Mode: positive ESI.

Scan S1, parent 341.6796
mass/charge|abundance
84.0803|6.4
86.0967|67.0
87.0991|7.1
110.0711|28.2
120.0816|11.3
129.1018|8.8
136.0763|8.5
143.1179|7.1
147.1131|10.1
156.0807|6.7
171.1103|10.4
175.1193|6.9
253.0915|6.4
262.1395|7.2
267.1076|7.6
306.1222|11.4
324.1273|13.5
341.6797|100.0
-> Fragments with one fitting formula: 136.0763 C8H10NO+, 120.0816 C8H10N+, 86.0967 C5H12N+, 84.0803 C5H10N+. Commonly read as 120.0816 (phenylalanine immonium), 86.0967 (leucine or isoleucine immonium), though other structures fit. tR 2.0 min.

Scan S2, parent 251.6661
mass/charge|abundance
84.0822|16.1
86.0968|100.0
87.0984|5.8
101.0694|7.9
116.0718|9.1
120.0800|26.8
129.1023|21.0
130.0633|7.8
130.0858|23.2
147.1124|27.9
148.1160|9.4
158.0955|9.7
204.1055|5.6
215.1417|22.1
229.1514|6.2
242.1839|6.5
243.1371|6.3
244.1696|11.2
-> Unknown. tR 2.0 min.

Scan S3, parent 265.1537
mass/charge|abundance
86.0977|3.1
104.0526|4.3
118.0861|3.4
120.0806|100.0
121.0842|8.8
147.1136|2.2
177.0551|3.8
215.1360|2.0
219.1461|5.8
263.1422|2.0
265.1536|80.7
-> Likely Phenylalanylvaline, CC(C)C(NC(=O)C(N)Cc1ccccc1)C(=O)O or a close isomer (C14H20N2O3, [M+H]+). Likely class: Carboxylic acids and derivatives. tR 2.0 min.
Fragment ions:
  120.0806 = C8H10N+ (loss of C6H11NO3)
  265.1536 = C14H21N2O3+ precursor
Structure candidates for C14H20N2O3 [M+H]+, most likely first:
  Phenylalanylvaline, CC(C)C(NC(=O)C(N)Cc1ccccc1)C(=O)O, p=0.90
  other, p=0.10

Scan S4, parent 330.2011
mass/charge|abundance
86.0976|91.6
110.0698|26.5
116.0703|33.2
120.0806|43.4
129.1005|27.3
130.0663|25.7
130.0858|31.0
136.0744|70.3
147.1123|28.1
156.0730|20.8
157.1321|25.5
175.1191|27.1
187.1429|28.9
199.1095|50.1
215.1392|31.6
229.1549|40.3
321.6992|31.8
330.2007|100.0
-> Ion formula C15H28N3O5+; adduct and structure open. This scan alone may not settle the call. tR 2.1 min.

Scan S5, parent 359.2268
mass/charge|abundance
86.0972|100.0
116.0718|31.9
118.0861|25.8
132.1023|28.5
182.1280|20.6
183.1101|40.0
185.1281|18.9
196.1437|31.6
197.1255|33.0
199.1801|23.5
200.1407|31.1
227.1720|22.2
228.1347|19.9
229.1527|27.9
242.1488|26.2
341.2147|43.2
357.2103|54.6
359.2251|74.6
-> Fragments with one fitting formula: 132.1023 C6H14NO2+, 118.0861 C5H12NO2+, 86.0972 C5H12N+. Commonly read as 86.0972 (leucine or isoleucine immonium), though other structures fit. tR 2.1 min.

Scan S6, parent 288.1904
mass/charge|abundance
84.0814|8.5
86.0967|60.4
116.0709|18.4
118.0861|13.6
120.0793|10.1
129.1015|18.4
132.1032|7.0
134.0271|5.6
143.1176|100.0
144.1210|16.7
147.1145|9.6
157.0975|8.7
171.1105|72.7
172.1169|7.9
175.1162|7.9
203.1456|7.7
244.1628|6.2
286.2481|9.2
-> Likely formula C13H25N3O4 ([M+H]+, ion C13H26N3O4+). This scan alone may not settle the call. tR 2.1 min.
Fragment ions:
  84.0814 = C5H10N+
  86.0967 = C5H12N+
  116.0709 = C5H10NO2+ (loss of C8H16N2O2)
  118.0861 = C5H12NO2+ (loss of C8H14N2O2)
  129.1015 = C6H13N2O+ (loss of C7H13NO3)
  143.1176 = C7H15N2O+ (loss of C6H11NO3)
  157.0975 = C7H13N2O2+ (loss of C6H13NO2)
Structure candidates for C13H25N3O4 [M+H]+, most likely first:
  Ile-Gly-Val, CCC(C)C(N)C(=O)NCC(=O)NC(C(=O)O)C(C)C, p=0.10
  Gly-Ile-Val, CCC(C)C(NC(=O)CN)C(=O)NC(C(=O)O)C(C)C, p=0.06
  Gly-Leu-Val, CC(C)CC(NC(=O)CN)C(=O)NC(C(=O)O)C(C)C, p=0.04
  Leu-Gly-Val, CC(C)CC(N)C(=O)NCC(=O)NC(C(=O)O)C(C)C, p=0.04
  other, p=0.76

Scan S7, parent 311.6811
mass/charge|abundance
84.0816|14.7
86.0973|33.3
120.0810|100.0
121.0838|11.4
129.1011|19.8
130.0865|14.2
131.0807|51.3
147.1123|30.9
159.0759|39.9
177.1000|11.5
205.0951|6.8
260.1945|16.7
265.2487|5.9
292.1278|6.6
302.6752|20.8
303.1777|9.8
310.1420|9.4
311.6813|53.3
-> Fragments with one fitting formula: 86.0973 C5H12N+, 84.0816 C5H10N+. Commonly read as 86.0973 (leucine or isoleucine immonium), though other structures fit. tR 2.2 min.

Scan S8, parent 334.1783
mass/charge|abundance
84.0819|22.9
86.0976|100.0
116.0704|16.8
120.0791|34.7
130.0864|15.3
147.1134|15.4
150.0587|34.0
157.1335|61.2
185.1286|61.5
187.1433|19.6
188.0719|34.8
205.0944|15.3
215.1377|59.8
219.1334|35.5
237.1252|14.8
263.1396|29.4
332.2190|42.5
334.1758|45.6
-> Ion formula probably C14H28N3O4S+. tR 2.3 min.
Fragment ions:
  116.0704 = C5H10NO2+
  130.0864 = C6H12NO2+
  147.1134 = C6H15N2O2+ (loss of C8H13NO2S)
  150.0587 = C5H12NO2S+ (loss of C9H16N2O2)
  157.1335 = C8H17N2O+ (loss of C6H11NO3S)
  185.1286 = C9H17N2O2+ (loss of C5H11NO2S)
  187.1433 = C9H19N2O2+ (loss of C5H9NO2S)
  215.1377 = C10H19N2O3+ (loss of C4H9NOS)
  219.1334 = C9H19N2O4+ (loss of C5H9NS)
  237.1252 = C9H21N2O3S+ (loss of C5H7NO)
  334.1758 = C14H28N3O4S+ precursor
Structure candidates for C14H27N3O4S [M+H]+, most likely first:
  Ala-Ile-Met, CCC(C)C(NC(=O)C(C)N)C(=O)NC(CCSC)C(=O)O, p=0.21
  Ala-Leu-Met, CSCCC(NC(=O)C(CC(C)C)NC(=O)C(C)N)C(=O)O, p=0.09
  Ile-Ala-Met, CCC(C)C(N)C(=O)NC(C)C(=O)NC(CCSC)C(=O)O, p=0.07
  other, p=0.63

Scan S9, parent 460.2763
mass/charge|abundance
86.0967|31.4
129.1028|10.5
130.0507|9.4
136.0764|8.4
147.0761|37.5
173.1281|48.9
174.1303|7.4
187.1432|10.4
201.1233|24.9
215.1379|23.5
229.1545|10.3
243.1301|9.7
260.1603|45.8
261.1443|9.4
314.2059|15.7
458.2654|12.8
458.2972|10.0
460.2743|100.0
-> Likely formula C20H37N5O7 ([M+H]+, ion C20H38N5O7+). This scan alone may not settle the call. tR 2.3 min.
Fragment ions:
  86.0967 = C5H12N+
  129.1028 = C6H13N2O+
  130.0507 = C5H8NO3+
  136.0764 = C8H10NO+
  147.0761 = C5H11N2O3+
  173.1281 = C8H17N2O2+
  187.1432 = C9H19N2O2+
  201.1233 = C9H17N2O3+
  215.1379 = C10H19N2O3+
  229.1545 = C11H21N2O3+
  243.1301 = C6H19N4O6+
  260.1603 = C11H22N3O4+
  261.1443 = C11H21N2O5+ (loss of C9H17N3O2)
  314.2059 = C15H28N3O4+ (loss of C5H10N2O3)
  460.2743 = C20H38N5O7+ precursor

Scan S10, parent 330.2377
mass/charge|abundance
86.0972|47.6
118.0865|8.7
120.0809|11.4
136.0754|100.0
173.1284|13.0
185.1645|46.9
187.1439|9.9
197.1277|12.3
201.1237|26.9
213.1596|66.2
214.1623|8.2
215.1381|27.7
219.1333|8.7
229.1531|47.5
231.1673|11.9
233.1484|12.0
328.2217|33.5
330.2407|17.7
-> Likely formula C16H31N3O4 ([M+H]+, ion C16H32N3O4+). tR 2.3 min.
Fragment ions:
  86.0972 = C5H12N+
  118.0865 = C5H12NO2+
  120.0809 = C8H10N+
  136.0754 = C8H10NO+ (loss of C8H22N2O3)
  173.1284 = C8H17N2O2+ (loss of C8H15NO2)
  185.1645 = C10H21N2O+ (loss of C6H11NO3)
  187.1439 = C9H19N2O2+ (loss of C7H13NO2)
  197.1277 = C10H17N2O2+ (loss of C6H15NO2)
  201.1237 = C9H17N2O3+ (loss of C7H15NO)
  213.1596 = C11H21N2O2+ (loss of C5H11NO2)
  215.1381 = C10H19N2O3+ (loss of C6H13NO)
  219.1333 = C9H19N2O4+ (loss of C7H13N)
  229.1531 = C11H21N2O3+ (loss of C5H11NO)
  233.1484 = C10H21N2O4+ (loss of C6H11N)
  330.2407 = C16H32N3O4+ precursor

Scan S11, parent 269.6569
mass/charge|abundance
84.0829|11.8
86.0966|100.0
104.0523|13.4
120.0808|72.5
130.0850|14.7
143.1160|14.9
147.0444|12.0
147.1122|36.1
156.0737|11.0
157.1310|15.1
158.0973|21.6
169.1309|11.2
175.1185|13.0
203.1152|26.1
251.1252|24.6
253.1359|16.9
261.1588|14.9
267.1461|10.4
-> Unassigned. tR 2.3 min.

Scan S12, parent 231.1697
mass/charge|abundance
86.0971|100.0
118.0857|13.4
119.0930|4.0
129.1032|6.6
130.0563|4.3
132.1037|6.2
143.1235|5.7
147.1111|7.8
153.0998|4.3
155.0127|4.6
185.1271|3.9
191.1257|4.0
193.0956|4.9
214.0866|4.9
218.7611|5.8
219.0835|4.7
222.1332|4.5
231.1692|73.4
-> Likely formula C11H22N2O3 ([M+H]+, ion C11H23N2O3+). Likely class: Carboxylic acids and derivatives. tR 2.3 min.
Fragment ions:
  86.0971 = C5H12N+ (loss of C6H11NO3)
  118.0857 = C5H12NO2+ (loss of C6H11NO)
  231.1692 = C11H23N2O3+ precursor
Structure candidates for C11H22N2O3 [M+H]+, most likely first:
  Leucylvaline, CC(C)CC(N)C(=O)NC(C(=O)O)C(C)C, p=0.10
  other, p=0.90

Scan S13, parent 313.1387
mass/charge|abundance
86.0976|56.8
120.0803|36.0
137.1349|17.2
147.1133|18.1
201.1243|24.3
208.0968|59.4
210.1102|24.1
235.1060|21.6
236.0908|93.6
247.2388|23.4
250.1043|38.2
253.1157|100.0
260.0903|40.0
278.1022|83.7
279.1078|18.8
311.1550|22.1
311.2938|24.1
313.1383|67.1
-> Ion formula probably C14H21N2O6+. tR 2.4 min.
Fragment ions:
  120.0803 = C8H10N+ (loss of C6H11NO6)
  147.1133 = C6H15N2O2+ (loss of C8H6O4)
  201.1243 = C9H17N2O3+ (loss of C5H4O3)
  208.0968 = C11H14NO3+ (loss of C3H7NO3)
  235.1060 = C12H15N2O3+ (loss of C2H6O3)
  236.0908 = C12H14NO4+ (loss of C2H7NO2)
  260.0903 = C14H14NO4+ (loss of 2 H2O + NH3)
  278.1022 = C14H16NO5+ (loss of H2O + NH3)
  313.1383 = C14H21N2O6+ precursor

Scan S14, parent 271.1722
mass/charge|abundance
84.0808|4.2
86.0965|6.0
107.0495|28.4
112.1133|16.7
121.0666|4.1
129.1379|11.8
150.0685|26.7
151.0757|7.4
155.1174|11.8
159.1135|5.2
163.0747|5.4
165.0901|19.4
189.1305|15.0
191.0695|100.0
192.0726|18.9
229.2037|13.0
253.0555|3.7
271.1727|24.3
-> Fragments with one fitting formula: 129.1379 C7H17N2+, 86.0965 C5H12N+. tR 2.4 min.

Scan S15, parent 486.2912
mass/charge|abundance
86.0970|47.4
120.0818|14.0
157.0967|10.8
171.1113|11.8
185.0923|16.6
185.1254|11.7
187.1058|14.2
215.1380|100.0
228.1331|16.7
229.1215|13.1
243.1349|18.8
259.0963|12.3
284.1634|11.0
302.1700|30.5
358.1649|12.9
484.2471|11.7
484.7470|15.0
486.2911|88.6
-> Likely formula C22H39N5O7 ([M+H]+, ion C22H40N5O7+). Likely class: Polypeptides. This scan alone may not settle the call. tR 2.4 min.
Fragment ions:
  86.0970 = C5H12N+
  157.0967 = C7H13N2O2+
  185.0923 = C8H13N2O3+
  215.1380 = C10H19N2O3+
  228.1331 = C10H18N3O3+
  229.1215 = C15H17O2+
  243.1349 = C11H19N2O4+
  302.1700 = C13H24N3O5+ (loss of C9H16N2O2)
  486.2911 = C22H40N5O7+ precursor
Structure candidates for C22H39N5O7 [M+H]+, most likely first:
  CC(C)CC(N)C(=O)NC(C)C(=O)NC(CO)C(=O)N1CCCC1C(=O)NC(C(=O)O)C(C)C (in silico), p=0.08
  CC(C)CC(NC(=O)C(C)N)C(=O)NC(CO)C(=O)N1CCCC1C(=O)NC(C(=O)O)C(C)C (in silico), p=0.03
  other, p=0.89

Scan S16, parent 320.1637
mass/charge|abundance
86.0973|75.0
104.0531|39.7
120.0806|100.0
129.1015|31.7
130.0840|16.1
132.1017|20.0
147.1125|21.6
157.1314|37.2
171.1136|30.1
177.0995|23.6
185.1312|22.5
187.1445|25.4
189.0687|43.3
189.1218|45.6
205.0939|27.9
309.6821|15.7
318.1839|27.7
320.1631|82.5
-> Likely formula C13H25N3O4S ([M+H]+, ion C13H26N3O4S+). This scan alone may not settle the call. tR 2.4 min.
Fragment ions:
  86.0973 = C5H12N+
  104.0531 = C4H10NS+
  120.0806 = C8H10N+
  129.1015 = C6H13N2O+ (loss of C7H13NO3S)
  132.1017 = C6H14NO2+ (loss of C7H12N2O2S)
  147.1125 = C6H15N2O2+ (loss of C7H11NO2S)
  171.1136 = C8H15N2O2+ (loss of C5H11NO2S)
  187.1445 = C9H19N2O2+ (loss of C4H7NO2S)
  189.0687 = C7H13N2O2S+ (loss of C6H13NO2)
  189.1218 = C8H17N2O3+ (loss of C5H9NOS)
  320.1631 = C13H26N3O4S+ precursor
Structure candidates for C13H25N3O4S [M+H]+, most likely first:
  Leu-Gly-Met, CSCCC(NC(=O)CNC(=O)C(N)CC(C)C)C(=O)O, p=0.14
  Gly-Leu-Met, CSCCC(NC(=O)C(CC(C)C)NC(=O)CN)C(=O)O, p=0.10
  Ile-Gly-Met, CCC(C)C(N)C(=O)NCC(=O)NC(CCSC)C(=O)O, p=0.03
  Gly-Met-Leu, CSCCC(NC(=O)CN)C(=O)NC(CC(C)C)C(=O)O, p=0.03
  Met-Gly-Leu, CSCCC(N)C(=O)NCC(=O)NC(CC(C)C)C(=O)O, p=0.03
  other, p=0.67

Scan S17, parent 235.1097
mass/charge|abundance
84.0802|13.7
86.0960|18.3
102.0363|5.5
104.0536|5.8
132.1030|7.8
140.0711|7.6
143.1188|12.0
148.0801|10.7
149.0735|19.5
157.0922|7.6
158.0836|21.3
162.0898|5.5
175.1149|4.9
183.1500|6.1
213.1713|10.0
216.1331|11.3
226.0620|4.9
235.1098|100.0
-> Ion formula probably C9H19N2O3S+. This spectrum alone may not be enough to confirm it. tR 2.4 min.

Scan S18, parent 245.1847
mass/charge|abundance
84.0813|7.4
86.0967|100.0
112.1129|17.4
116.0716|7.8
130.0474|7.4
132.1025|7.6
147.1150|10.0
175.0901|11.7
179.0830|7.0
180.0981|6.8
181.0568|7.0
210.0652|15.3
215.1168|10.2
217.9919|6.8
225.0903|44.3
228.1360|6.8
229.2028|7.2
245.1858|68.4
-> Likely formula C12H24N2O3 ([M+H]+, ion C12H25N2O3+). Likely class: Carboxylic acids and derivatives. tR 2.4 min.
Fragment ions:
  84.0813 = C5H10N+ (loss of C7H15NO3)
  86.0967 = C5H12N+ (loss of C7H13NO3)
  112.1129 = C7H14N+ (loss of C5H11NO3)
  132.1025 = C6H14NO2+ (loss of C6H11NO)
  245.1858 = C12H25N2O3+ precursor
Structure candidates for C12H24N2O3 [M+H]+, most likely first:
  Leucylleucine, CC(C)CC(N)C(=O)NC(CC(C)C)C(=O)O, p=0.12
  H-Leu-Ile-OH, CCC(C)C(NC(=O)C(N)CC(C)C)C(=O)O, p=0.05
  other, p=0.83

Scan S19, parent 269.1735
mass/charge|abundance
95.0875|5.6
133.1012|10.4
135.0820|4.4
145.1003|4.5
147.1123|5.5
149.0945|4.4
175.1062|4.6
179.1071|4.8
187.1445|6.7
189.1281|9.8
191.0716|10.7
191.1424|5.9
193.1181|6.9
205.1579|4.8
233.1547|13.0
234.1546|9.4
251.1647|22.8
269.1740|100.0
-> Neutral losses: CH2O2 + H2O to 205.1579. Fragments with one fitting formula: 147.1123 C6H15N2O2+, 133.1012 C10H13+. tR 2.4 min.

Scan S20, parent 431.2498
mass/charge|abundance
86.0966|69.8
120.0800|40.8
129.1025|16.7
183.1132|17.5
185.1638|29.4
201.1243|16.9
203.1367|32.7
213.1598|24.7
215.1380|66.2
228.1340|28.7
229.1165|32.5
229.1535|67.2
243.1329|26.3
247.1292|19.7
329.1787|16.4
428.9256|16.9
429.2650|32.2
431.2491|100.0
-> Likely formula C19H34N4O7 ([M+H]+, ion C19H35N4O7+). This scan alone may not settle the call. tR 2.5 min.
Fragment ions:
  86.0966 = C5H12N+
  120.0800 = C8H10N+
  129.1025 = C6H13N2O+
  183.1132 = C9H15N2O2+
  185.1638 = C10H21N2O+
  201.1243 = C9H17N2O3+
  213.1598 = C11H21N2O2+
  215.1380 = C10H19N2O3+
  228.1340 = C10H18N3O3+
  229.1165 = C10H17N2O4+
  229.1535 = C11H21N2O3+
  243.1329 = C11H19N2O4+ (loss of C8H16N2O3)
  247.1292 = C10H19N2O5+ (loss of C9H16N2O2)
  431.2491 = C19H35N4O7+ precursor

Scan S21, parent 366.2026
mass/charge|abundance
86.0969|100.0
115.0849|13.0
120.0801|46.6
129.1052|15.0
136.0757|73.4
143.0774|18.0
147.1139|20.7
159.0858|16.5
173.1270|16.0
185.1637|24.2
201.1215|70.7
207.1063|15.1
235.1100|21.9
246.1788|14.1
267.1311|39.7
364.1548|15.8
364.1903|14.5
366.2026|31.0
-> Ion formula probably C18H28N3O5+. This scan alone may not settle the call. tR 2.5 min.

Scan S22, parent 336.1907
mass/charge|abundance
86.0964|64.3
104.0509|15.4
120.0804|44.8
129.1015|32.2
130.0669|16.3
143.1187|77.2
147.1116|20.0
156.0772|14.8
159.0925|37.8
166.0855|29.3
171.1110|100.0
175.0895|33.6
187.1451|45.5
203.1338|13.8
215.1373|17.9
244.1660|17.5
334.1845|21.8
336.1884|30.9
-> Ion formula probably C17H26N3O4+. tR 2.5 min.
Fragment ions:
  86.0964 = C5H12N+
  120.0804 = C8H10N+
  129.1015 = C6H13N2O+
  143.1187 = C7H15N2O+ (loss of C10H11NO3)
  147.1116 = C6H15N2O2+ (loss of C11H11NO2)
  156.0772 = C6H10N3O2+ (loss of C11H16O2)
  159.0925 = C10H11N2+ (loss of C7H15NO4)
  166.0855 = C9H12NO2+ (loss of C8H14N2O2)
  187.1451 = C9H19N2O2+ (loss of C8H7NO2)
  215.1373 = C10H19N2O3+ (loss of C7H7NO)
  244.1660 = C11H22N3O3+ (loss of C6H4O)
  336.1884 = C17H26N3O4+ precursor
Structure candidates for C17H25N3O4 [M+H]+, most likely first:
  Gly-Leu-Phe, CC(C)CC(NC(=O)CN)C(=O)NC(Cc1ccccc1)C(=O)O, p=0.31
  Leu-Gly-Phe, CC(C)CC(N)C(=O)NCC(=O)NC(Cc1ccccc1)C(=O)O, p=0.09
  Gly-Ile-Phe, CCC(C)C(NC(=O)CN)C(=O)NC(Cc1ccccc1)C(=O)O, p=0.06
  Ile-Gly-Phe, CCC(C)C(N)C(=O)NCC(=O)NC(Cc1ccccc1)C(=O)O, p=0.03
  other, p=0.51

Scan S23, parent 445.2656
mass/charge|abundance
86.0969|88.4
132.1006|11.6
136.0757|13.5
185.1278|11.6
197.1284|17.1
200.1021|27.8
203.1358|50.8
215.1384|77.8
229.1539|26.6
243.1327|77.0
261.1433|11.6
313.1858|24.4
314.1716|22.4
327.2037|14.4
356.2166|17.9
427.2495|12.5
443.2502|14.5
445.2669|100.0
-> Likely formula C20H36N4O7 ([M+H]+, ion C20H37N4O7+). tR 2.5 min.
Fragment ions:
  86.0969 = C5H12N+
  136.0757 = C8H10NO+
  185.1278 = C9H17N2O2+
  197.1284 = C10H17N2O2+
  200.1021 = C8H14N3O3+
  215.1384 = C10H19N2O3+
  229.1539 = C11H21N2O3+
  243.1327 = C11H19N2O4+
  261.1433 = C11H21N2O5+ (loss of C9H16N2O2)
  313.1858 = C14H25N4O4+ (loss of C6H12O3)
  314.1716 = C14H24N3O5+ (loss of C6H13NO2)
  356.2166 = C17H30N3O5+ (loss of C3H7NO2)
  445.2669 = C20H37N4O7+ precursor

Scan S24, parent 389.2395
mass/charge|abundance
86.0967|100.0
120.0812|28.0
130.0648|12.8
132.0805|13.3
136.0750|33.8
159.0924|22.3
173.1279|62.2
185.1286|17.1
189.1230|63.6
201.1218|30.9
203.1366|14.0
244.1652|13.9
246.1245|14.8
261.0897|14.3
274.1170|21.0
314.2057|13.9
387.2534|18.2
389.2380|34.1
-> Likely formula C17H32N4O6 ([M+H]+, ion C17H33N4O6+). Likely class: Polypeptides. This scan alone may not settle the call. tR 2.5 min.
Fragment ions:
  86.0967 = C5H12N+
  120.0812 = C8H10N+
  130.0648 = C9H8N+
  132.0805 = C9H10N+
  136.0750 = C8H10NO+
  159.0924 = C10H11N2+
  173.1279 = C8H17N2O2+
  185.1286 = C9H17N2O2+
  189.1230 = C8H17N2O3+
  201.1218 = C9H17N2O3+ (loss of C8H16N2O3)
  244.1652 = C11H22N3O3+ (loss of C6H11NO3)
  246.1245 = C15H18O3+•
  274.1170 = C11H18N2O6+•
  314.2057 = C15H28N3O4+ (loss of C2H5NO2)
  389.2380 = C17H33N4O6+ precursor

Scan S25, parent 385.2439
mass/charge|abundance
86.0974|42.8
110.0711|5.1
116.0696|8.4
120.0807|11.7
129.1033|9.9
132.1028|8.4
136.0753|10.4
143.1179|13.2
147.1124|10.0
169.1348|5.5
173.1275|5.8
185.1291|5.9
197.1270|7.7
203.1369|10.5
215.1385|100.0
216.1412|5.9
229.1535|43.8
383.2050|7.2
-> Likely formula C18H32N4O5 ([M+H]+, ion C18H33N4O5+). tR 2.5 min.
Fragment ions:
  86.0974 = C5H12N+
  110.0711 = C5H8N3+
  116.0696 = C5H10NO2+
  120.0807 = C8H10N+
  132.1028 = C6H14NO2+
  136.0753 = C8H10NO+
  143.1179 = C7H15N2O+
  147.1124 = C6H15N2O2+
  173.1275 = C8H17N2O2+
  185.1291 = C9H17N2O2+
  197.1270 = C10H17N2O2+ (loss of C8H16N2O3)
  215.1385 = C10H19N2O3+ (loss of C8H14N2O2)
  229.1535 = C11H21N2O3+ (loss of C7H12N2O2)

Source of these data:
Organism or sample type: Mus musculus
Instrument: maXis
Preparation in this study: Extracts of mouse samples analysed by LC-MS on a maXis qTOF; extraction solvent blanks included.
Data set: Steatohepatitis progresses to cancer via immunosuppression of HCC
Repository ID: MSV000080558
